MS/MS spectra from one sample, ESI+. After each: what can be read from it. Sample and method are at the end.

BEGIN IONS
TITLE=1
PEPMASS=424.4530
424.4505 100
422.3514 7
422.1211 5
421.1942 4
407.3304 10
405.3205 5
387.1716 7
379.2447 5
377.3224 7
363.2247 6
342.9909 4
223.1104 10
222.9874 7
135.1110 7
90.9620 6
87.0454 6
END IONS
Tentative composition C28H58NO+. This scan alone may not settle the call. RT = 10.0 min

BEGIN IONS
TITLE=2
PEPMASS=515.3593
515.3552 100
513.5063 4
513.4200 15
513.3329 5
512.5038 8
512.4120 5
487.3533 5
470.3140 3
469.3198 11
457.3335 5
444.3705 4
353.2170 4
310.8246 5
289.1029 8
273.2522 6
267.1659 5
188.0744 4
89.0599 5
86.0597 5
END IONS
Tentative composition C28H51O8+. This scan alone may not settle the call. RT = 10.0 min

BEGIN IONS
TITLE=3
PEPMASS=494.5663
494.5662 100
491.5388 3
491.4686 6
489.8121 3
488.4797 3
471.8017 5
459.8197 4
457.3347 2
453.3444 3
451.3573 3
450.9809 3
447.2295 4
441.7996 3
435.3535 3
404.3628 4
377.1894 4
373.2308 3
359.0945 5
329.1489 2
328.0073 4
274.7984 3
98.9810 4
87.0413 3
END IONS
Tentative composition C34H72N+. This scan alone may not settle the call. RT = 10.0 min

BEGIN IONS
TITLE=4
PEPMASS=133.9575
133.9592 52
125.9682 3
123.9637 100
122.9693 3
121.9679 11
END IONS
Reads as inorganic or metal-containing ion. Confidence 0.80. RT = 10.1 min

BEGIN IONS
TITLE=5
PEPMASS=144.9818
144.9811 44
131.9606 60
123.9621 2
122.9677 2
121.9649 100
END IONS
Reads as inorganic or metal-containing ion. Confidence 0.80. RT = 10.1 min

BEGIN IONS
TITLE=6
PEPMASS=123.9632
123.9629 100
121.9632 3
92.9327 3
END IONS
Reads as inorganic or metal-containing ion. This scan alone may not settle the call. Confidence 0.63. RT = 10.1 min

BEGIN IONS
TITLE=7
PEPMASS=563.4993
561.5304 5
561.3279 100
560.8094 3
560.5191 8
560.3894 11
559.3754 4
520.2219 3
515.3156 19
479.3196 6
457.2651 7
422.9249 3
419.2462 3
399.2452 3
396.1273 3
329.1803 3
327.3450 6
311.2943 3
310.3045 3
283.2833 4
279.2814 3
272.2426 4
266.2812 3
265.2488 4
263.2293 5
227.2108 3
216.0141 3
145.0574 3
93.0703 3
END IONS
Ion formula C36H67O4+; adduct and structure open. This scan alone may not settle the call. Some main peaks are unassigned, so the spectrum may be mixed. RT = 10.3 min

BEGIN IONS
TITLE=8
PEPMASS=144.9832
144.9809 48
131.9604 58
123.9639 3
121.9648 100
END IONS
Reads as inorganic or metal-containing ion. Confidence 0.80. RT = 10.4 min

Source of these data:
Species: Homo sapiens
MS platform: maXis
Study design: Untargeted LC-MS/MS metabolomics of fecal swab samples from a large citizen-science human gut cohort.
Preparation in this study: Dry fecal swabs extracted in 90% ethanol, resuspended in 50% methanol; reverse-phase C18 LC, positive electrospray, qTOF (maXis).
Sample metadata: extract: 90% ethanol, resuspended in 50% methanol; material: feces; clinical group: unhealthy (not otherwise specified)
Dataset: AmericanGut3K dataset
Accession: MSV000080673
